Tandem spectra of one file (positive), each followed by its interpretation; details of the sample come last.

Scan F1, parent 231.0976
84.0446/41 C4H6NO+ loss of C5H9NO4,
84.0810/165 C5H10N+ loss of C4H5NO5,
112.0756/82 C6H10NO+ loss of C3H5NO4,
116.0705/101 C5H10NO2+ loss of C4H5NO3,
127.0865/42 C6H11N2O+ loss of C3H4O4,
130.0863/68 C6H12NO2+ loss of C3H3NO3,
140.0704/96 C7H10NO2+ loss of C2H5NO3,
154.0861/163 C8H12NO2+ loss of CH3NO3,
186.1242/94,
192.9460/96,
210.9555/76,
213.0879/116 C9H13N2O4+ loss of H2O,
213.1222/253,
231.0979/1000 precursor
Identity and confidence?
Best ion formula, uncertain: C9H15N2O5+. (p = 0.61). Observed at 1.2 min.

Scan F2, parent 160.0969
75.0443/56 C3H7O2+ loss of C4H7NO,
90.9477/35,
98.0601/28,
98.9753/14,
101.0597/49 C5H9O2+ loss of C2H5NO,
113.9637/108,
116.0706/698 C5H10NO2+ loss of C2H4O,
116.9859/15,
129.9526/29,
131.9742/56,
142.0613/79,
142.0863/251 C7H12NO2+ loss of H2O,
147.9637/21,
160.0969/1000 precursor
What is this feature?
Ion C7H14NO3+, likely [M+H]+ of C7H13NO3; structure open. (p = 0.79). Observed at 1.1 min.
Chance of each structure: 8-azabicyclo[3.2.1]octane-1,2,7-triol, OC1CCC2CC(O)C1(O)N2 as [M+H]+ (0.14); N-methyldeoxynojirimycin, CN1CC(O)C(O)C(O)C1CO as [M+H-H2O]+ (0.05); not listed (0.81)

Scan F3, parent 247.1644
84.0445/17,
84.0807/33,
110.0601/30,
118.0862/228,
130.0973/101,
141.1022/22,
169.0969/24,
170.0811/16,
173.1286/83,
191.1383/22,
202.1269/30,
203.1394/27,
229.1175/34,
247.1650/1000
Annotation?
Low-mass fragments fit 118.0862 C5H12NO2+, 84.0807 C5H10N+, 84.0445 C4H6NO+. No formula scored well. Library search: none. Observed at 1.1 min.

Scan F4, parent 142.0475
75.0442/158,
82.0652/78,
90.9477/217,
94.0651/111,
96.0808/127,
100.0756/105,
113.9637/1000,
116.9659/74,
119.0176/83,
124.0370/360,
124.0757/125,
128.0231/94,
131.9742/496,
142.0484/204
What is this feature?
Mass differences fit H2O to 124.0370. Low-mass fragments fit 75.0442 C3H7O2+. No formula scored well. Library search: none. Observed at 1.4 min.

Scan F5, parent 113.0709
85.0761/22,
90.0007/28,
95.0130/68,
95.0240/157,
95.0604/1000 C5H7N2+ loss of H2O,
95.0857/30,
96.0443/168 C5H6NO+ loss of NH3,
96.0806/40,
113.0709/353 precursor
Best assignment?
Ion C5H9N2O+, likely [M+H]+ of C5H8N2O; structure open. (p = 0.71). Observed at 1.1 min.

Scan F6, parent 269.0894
110.0713/242,
178.0263/191,
196.0369/1000 C10H7NNaO2+ loss of C3H7NO,
223.1550/36,
251.1498/43,
269.0887/506 precursor
Annotation?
Best ion formula, uncertain: C13H14N2NaO3+. (p = 0.53). Observed at 1.4 min.
Chance of each structure for C13H14N2O3 [M+Na]+: N-(2,3-dihydroxypropyl)quinoline-8-carboxamide, O=C(NCC(O)CO)c1cccc2cccnc12 (0.13); not listed (0.87)

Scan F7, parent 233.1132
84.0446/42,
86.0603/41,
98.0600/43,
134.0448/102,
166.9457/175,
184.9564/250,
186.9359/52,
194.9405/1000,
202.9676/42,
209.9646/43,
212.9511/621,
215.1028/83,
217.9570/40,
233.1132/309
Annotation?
Likely inorganic or metal-containing ion. (p = 0.80). Observed at 1.3 min.

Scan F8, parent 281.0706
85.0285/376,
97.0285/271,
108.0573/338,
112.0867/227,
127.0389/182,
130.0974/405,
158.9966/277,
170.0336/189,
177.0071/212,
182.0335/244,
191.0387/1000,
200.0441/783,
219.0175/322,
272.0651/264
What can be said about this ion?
Likely calcium adduct ion: CaC12H17O5+. (p = 0.55). Observed at 1.1 min.

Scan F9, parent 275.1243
134.0601/159 C8H8NO+ loss of C3H11NO5,
135.0442/145 C8H7O2+ loss of C3H12N2O4,
140.0341/252 C6H6NO3+ loss of C5H13NO3,
146.0124/168,
156.0631/169,
158.0128/139,
163.0392/92 C9H7O3+ loss of C2H12N2O3,
164.0236/100,
172.9770/143,
180.0656/312 C9H10NO3+ loss of C2H9NO3,
181.0497/1000 C9H9O4+ loss of C2H10N2O2,
229.0485/101,
240.0869/169 C11H14NO5+ loss of H2O + NH3,
275.1225/114 precursor
Identity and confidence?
Best ion formula, uncertain: C11H19N2O6+. Another ion of the same compound would help confirm this. (p = 0.68). Observed at 1.4 min.

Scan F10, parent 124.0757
80.0498/8,
81.0448/26,
82.0654/6,
83.0605/39,
96.0444/250 C5H6NO+ loss of C2H4,
97.0762/5,
107.0603/44,
112.0396/7,
116.0022/6,
124.0760/1000 precursor
Annotation?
Best ion formula, uncertain: C7H10NO+. Another ion of the same compound would help confirm this. (p = 0.86). Observed at 1.4 min.

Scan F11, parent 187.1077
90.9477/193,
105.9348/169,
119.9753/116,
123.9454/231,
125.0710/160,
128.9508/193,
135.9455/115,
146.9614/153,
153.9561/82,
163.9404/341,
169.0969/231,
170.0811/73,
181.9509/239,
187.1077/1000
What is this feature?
The ion is C8H15N2O3+. Another ion of the same compound would help confirm this. Much of the strong signal is not assigned to this ion. Observed at 1.1 min.

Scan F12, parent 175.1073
84.0809/76 C5H10N+ loss of C2H5NO3,
87.0442/34,
112.0757/1000 C6H10NO+ loss of CH5NO2,
116.0343/22,
116.0705/100 C5H10NO2+ loss of C2H5NO,
126.9556/39,
129.1020/34,
130.0975/28,
133.9501/21,
144.9660/34,
158.0928/28,
175.1075/63 precursor
Identity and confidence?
Best ion formula, uncertain: C7H15N2O3+. The call may need more than this one scan. (p = 0.71). Observed at 1.3 min.

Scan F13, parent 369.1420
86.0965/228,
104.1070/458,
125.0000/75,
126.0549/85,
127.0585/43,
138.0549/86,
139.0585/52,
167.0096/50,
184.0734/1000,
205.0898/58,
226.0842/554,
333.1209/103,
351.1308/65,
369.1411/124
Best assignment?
Mass differences fit 2 H2O to 333.1209. Low-mass fragments fit 104.1070 C5H14NO+, 86.0965 C5H12N+. Formula candidates: C18H22N2NaO5+ (91% of fragment height). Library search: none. Observed at 1.3 min.

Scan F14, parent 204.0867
84.0445/462 C4H6NO+ loss of C4H8O4,
96.0444/190 C5H6NO+ loss of C3H8O4,
97.0285/108 C5H5O2+ loss of C3H9NO3,
98.0600/157 C5H8NO+ loss of C3H6O4,
102.0550/167 C4H8NO2+ loss of C4H6O3,
114.0550/101 C5H8NO2+ loss of C3H6O3,
126.0550/1000 C6H8NO2+ loss of C2H6O3,
127.0389/122 C6H7O3+ loss of C2H7NO2,
138.0550/714 C7H8NO2+ loss of CH6O3,
144.0656/478 C6H10NO3+ loss of C2H4O2,
162.0761/422 C6H12NO4+ loss of C2H2O,
168.0655/185 C8H10NO3+ loss of 2 H2O,
186.0762/224 C8H12NO4+ loss of H2O,
204.0867/276 precursor
Which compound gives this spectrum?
Likely N-acetylglucosamine, CC(=O)NC1C(O)OC(CO)C(O)C1O or a close isomer (C8H15NO6, [M+H-H2O]+). (p = 0.76). Observed at 1.4 min.
Chance of each structure for C8H15NO6 [M+H-H2O]+: N-acetylglucosamine, CC(=O)NC1C(O)OC(CO)C(O)C1O (0.44); N-Acetyl-D-Mannosamine, CC(=O)NC(C=O)C(O)C(O)C(O)CO (0.05); not listed (0.51)

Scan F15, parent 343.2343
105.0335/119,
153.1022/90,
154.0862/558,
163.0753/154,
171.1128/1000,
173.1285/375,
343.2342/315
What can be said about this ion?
Formula candidates: C16H31N4O4+ (97% of fragment height). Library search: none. Observed at 1.3 min.
